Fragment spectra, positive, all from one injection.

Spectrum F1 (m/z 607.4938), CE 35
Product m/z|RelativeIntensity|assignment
87.0441|0.200|C4H7O2+
89.0597|1.000|
93.0700|0.158|C7H9+
133.0860|0.534|
177.1122|0.259|
199.1257|0.144|
277.2167|0.778|C18H29O2+
313.2744|0.389|C19H37O3+
351.2546|0.179|C21H35O4+
589.4846|0.940|C37H65O5+
Call: Best ion formula, uncertain: C37H67O6+. The spectrum may be mixed. tR 357 s.

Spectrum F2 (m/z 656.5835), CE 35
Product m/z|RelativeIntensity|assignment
87.0441|0.235|C4H7O2+
89.0597|1.000|
117.0911|0.254|C6H13O2+
133.0858|0.669|
177.1123|0.373|
313.2745|0.327|C19H37O3+
317.2099|0.348|C20H29O3+
318.2118|0.294|
337.2736|0.314|C21H37O3+
575.5043|0.673|C37H67O4+
Call: Best ion formula, uncertain: C39H78NO6+. Estimated probability 0.64. The spectrum may be mixed. tR 357 s.

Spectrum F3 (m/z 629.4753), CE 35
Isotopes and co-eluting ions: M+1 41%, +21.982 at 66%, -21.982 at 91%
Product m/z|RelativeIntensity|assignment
87.0440|0.016|C4H7O2+
89.0596|0.064|
133.0858|0.058|
177.1124|0.022|
313.2740|0.031|C19H37O3+
314.2782|0.021|
317.2092|0.066|C18H30NaO3+
373.2358|0.024|C21H34NaO4+
576.5078|0.097|
629.4760|1.000|C37H66NaO6+ precursor
Call: The ion is C37H66NaO6+. Class: Glycerolipids. Another ion of the same compound would help confirm this. Estimated probability 0.97. tR 358 s.

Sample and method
Organism or sample type: Homo sapiens
Instrument: Obitrap ID-X Tribrid
Run details: decomposition stage: Fresh; method: reversed-phase C18, positive ESI, lipidomics; clinical group: deceased body donor; time: 2-10 days (fresh, pre-placement); material: tibial bone
Data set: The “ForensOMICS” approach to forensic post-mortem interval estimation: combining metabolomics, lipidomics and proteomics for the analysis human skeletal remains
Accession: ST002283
